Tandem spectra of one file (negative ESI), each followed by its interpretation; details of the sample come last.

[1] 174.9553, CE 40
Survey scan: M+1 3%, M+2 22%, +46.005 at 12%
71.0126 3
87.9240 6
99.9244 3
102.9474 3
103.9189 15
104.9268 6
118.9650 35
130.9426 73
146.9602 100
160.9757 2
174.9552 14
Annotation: Likely inorganic or metal-containing ion. Confidence 0.80. Observed at 14 s.

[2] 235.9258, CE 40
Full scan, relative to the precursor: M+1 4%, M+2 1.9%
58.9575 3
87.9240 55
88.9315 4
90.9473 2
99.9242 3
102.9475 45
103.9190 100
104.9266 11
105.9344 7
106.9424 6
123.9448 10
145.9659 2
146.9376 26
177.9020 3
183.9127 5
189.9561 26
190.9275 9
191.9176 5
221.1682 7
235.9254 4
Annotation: Likely inorganic or metal-containing ion. Confidence 0.80. Observed at 14 s.

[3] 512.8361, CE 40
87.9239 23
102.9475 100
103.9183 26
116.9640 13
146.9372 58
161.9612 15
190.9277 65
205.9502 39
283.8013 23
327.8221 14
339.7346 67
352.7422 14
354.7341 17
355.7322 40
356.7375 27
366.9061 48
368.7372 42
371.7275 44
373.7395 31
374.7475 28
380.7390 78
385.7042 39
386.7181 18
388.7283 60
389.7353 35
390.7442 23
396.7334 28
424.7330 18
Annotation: Likely inorganic or metal-containing ion. Confidence 0.80. The spectrum may be mixed. Observed at 13 s.

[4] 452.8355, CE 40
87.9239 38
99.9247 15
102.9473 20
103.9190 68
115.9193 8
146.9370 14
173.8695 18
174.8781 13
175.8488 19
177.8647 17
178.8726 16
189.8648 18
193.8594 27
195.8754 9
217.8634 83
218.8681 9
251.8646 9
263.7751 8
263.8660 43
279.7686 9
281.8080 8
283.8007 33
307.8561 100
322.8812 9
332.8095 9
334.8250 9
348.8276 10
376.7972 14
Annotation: Likely inorganic or metal-containing ion. Confidence 0.80. The spectrum may be mixed. Observed at 13 s.

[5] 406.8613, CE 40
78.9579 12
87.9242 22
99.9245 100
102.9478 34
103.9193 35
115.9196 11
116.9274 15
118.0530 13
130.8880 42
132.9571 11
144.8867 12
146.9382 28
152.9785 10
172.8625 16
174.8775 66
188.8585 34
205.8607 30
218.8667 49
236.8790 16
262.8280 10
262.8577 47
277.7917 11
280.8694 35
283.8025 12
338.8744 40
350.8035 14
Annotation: Likely inorganic or metal-containing ion. Confidence 0.80. The spectrum may be mixed. Observed at 14 s.

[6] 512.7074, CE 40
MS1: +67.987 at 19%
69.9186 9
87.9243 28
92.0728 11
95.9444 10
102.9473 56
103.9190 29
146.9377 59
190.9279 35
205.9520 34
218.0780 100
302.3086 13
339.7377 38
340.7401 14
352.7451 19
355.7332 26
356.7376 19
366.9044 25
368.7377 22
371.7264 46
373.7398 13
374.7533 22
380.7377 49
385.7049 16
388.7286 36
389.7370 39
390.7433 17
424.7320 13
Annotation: Likely inorganic or metal-containing ion. Confidence 0.80. Observed at 12 s.

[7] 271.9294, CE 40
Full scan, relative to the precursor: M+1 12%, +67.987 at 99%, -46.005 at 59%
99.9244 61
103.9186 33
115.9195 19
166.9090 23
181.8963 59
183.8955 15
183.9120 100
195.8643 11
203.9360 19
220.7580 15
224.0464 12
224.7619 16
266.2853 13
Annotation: Likely inorganic or metal-containing ion. Confidence 0.80. Observed at 14 s.

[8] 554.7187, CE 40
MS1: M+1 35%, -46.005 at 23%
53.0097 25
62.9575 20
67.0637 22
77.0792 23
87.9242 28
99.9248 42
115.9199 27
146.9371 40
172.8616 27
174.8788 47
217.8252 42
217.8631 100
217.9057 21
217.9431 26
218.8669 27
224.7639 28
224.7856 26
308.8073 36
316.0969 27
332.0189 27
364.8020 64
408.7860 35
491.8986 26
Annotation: Likely inorganic or metal-containing ion. Confidence 0.65. Observed at 13 s.

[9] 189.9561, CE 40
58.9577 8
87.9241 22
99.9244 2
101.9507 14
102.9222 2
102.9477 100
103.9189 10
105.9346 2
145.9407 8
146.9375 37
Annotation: Likely inorganic or metal-containing ion. Confidence 0.80. The spectrum may be mixed. Observed at 13 s.

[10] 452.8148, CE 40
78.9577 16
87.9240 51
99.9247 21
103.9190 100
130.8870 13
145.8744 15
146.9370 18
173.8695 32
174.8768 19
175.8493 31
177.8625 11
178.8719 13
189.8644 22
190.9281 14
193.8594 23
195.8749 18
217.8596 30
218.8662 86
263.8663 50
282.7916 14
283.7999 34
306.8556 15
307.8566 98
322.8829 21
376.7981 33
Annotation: Likely inorganic or metal-containing ion. Confidence 0.80. The spectrum may be mixed. Observed at 13 s.

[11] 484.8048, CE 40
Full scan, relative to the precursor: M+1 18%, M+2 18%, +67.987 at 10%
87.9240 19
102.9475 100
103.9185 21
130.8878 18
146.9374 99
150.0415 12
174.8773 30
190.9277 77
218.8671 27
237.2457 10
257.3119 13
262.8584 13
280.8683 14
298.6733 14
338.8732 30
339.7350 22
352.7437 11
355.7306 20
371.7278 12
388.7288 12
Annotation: Likely inorganic or metal-containing ion. Confidence 0.80. Observed at 13 s.

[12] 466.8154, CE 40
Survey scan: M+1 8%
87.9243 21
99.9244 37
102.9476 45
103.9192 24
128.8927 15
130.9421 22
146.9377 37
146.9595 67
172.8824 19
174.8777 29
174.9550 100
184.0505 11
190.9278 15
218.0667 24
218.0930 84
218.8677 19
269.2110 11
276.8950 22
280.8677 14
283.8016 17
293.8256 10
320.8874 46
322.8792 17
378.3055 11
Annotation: Likely inorganic or metal-containing ion. Confidence 0.80. Observed at 12 s.

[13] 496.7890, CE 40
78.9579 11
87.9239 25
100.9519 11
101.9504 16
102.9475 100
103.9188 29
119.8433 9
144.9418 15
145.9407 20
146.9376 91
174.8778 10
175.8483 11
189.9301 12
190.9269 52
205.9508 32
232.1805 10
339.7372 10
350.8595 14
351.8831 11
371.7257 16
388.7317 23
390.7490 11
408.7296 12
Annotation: Likely inorganic or metal-containing ion. Confidence 0.80. The spectrum may be mixed. Observed at 13 s.

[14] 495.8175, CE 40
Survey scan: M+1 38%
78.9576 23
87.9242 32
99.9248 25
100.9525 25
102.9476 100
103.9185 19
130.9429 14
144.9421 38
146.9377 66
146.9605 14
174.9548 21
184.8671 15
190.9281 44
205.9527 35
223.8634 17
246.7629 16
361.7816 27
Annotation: Likely inorganic or metal-containing ion. Confidence 0.80. Observed at 13 s.

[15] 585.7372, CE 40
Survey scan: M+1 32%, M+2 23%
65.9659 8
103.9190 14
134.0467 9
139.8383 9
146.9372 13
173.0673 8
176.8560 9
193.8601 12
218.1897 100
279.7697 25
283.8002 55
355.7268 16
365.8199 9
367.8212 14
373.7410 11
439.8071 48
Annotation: Likely inorganic or metal-containing ion. Confidence 0.65. Observed at 13 s.

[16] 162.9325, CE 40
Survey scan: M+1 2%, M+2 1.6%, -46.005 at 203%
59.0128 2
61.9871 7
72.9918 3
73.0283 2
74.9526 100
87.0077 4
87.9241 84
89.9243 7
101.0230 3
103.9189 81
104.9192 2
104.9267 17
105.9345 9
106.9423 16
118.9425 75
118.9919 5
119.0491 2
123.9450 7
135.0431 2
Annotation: Likely inorganic or metal-containing ion. Confidence 0.80. Observed at 14 s.

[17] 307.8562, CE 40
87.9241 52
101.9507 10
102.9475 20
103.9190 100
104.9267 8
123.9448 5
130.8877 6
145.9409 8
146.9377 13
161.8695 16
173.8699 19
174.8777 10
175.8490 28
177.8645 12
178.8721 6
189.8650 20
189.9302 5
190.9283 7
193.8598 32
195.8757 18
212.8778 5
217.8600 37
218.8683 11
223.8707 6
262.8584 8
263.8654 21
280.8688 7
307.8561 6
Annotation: Likely inorganic or metal-containing ion. Confidence 0.80. Observed at 14 s.

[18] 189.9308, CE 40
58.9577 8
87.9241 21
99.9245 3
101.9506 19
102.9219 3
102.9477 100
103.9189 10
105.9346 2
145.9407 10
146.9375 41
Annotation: Likely inorganic or metal-containing ion. Confidence 0.80. Observed at 14 s.

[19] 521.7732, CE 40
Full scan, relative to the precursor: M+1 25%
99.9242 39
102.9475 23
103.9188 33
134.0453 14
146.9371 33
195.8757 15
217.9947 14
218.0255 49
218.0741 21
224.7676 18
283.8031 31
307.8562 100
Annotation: Likely inorganic or metal-containing ion. Confidence 0.65. Observed at 13 s.

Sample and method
Sample origin: Edwardsiella tarda
MS platform: Agilent 6470A
Preparation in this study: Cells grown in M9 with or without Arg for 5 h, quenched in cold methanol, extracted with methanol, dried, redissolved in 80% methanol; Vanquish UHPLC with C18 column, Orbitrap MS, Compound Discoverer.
Material: Bacterial cells
Treatment: exogenous L-arginine
Strain: ATCC 15947
Time: 5 h
Medium: M9 minimal medium
Title: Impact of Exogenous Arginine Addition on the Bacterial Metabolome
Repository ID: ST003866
